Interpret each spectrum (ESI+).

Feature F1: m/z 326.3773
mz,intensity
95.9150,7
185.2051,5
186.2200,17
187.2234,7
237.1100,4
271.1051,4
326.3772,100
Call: Ion formula probably C22H48N+. Retention 12.1 min.

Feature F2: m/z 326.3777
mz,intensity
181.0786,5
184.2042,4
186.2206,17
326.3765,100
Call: [M]+ of C22H48N; probably Didecyl-dimethylammonium, CCCCCCCCCC[N+](C)(C)CCCCCCCCCC or a near isomer. Retention 11.7 min.
Assigned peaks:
  m/z 186.2206 C12H28N+ loss of C10H20
  m/z 326.3765 C22H48N+ (precursor)
Possible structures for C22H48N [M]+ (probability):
  Didecyl-dimethylammonium, CCCCCCCCCC[N+](C)(C)CCCCCCCCCC 0.86
  none of these 0.14

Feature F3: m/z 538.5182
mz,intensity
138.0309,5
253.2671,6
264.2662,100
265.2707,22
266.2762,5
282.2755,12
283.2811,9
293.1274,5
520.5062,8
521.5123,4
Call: Composition C34H68NO3+; not identified further. A better scan would help confirm this. Retention 12.1 min.

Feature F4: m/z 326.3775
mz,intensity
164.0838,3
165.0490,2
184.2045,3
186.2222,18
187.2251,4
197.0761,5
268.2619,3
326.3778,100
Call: Composition C22H48N+; not identified further. A better scan would help confirm this. Retention 12.4 min.

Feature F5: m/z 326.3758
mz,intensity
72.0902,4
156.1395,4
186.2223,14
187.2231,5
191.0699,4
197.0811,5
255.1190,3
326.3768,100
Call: Composition C22H48N+; not identified further. A better scan would help confirm this. Retention 11.8 min.

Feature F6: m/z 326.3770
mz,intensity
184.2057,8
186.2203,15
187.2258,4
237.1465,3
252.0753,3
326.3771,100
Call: Tentatively Didecyl-dimethylammonium, CCCCCCCCCC[N+](C)(C)CCCCCCCCCC or a related isomer (C22H48N, [M]+). Retention 11.7 min.

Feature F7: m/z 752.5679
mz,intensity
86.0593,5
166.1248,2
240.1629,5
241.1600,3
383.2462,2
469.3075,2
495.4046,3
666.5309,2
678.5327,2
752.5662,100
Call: By mass alone: 86.0593 C4H8NO+. Retention 11.4 min.

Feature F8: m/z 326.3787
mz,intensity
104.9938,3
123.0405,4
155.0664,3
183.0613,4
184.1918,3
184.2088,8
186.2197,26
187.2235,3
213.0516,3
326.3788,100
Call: Tentatively Didecyl-dimethylammonium, CCCCCCCCCC[N+](C)(C)CCCCCCCCCC or a related isomer (C22H48N, [M]+). Retention 12.4 min.

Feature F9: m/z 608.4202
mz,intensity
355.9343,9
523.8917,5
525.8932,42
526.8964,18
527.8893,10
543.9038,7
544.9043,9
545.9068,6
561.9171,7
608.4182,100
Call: Ion formula probably C36H60NNaO3P+. This ion alone may not settle the call. Retention 11.2 min.

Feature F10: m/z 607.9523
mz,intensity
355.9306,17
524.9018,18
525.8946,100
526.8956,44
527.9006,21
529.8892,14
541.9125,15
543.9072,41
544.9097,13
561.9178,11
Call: Reads as inorganic or metal-containing ion. Retention 12.5 min.

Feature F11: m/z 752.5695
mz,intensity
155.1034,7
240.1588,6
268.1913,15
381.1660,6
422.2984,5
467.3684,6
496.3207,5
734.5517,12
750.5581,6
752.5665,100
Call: Not annotated. Retention 11.2 min.

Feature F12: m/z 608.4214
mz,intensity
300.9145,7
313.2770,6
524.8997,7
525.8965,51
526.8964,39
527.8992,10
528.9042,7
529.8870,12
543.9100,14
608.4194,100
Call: Ion formula probably C36H60NNaO3P+. This ion alone may not settle the call. Some main peaks are unassigned, so the spectrum may be mixed. Retention 11.3 min.

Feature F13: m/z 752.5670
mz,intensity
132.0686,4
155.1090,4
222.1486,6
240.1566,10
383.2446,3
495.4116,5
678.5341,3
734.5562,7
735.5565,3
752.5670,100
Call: Neutral losses: H2O to 734.5562. Retention 11.4 min.

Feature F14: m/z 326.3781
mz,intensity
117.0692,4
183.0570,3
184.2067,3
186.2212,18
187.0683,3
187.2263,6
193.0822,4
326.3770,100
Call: [M]+ of C22H48N; probably Didecyl-dimethylammonium, CCCCCCCCCC[N+](C)(C)CCCCCCCCCC or a near isomer. Likely class: Organonitrogen compounds. Retention 11.4 min.
Assigned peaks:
  m/z 184.2067 C12H26N+ loss of C10H22
  m/z 186.2212 C12H28N+ loss of C10H20
  m/z 326.3770 C22H48N+ (precursor)
Possible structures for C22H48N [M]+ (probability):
  Didecyl-dimethylammonium, CCCCCCCCCC[N+](C)(C)CCCCCCCCCC 0.89
  none of these 0.11

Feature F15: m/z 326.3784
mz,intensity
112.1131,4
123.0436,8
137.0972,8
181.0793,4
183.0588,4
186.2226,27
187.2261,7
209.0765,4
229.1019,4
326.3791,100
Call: Ion formula probably C22H48N+. Retention 12.4 min.

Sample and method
Instrument: impact
Run details: time: 72 h; run type: medium control; setting: static 24-well plate, 37 C; medium: Soothill artificial sputum medium
Title: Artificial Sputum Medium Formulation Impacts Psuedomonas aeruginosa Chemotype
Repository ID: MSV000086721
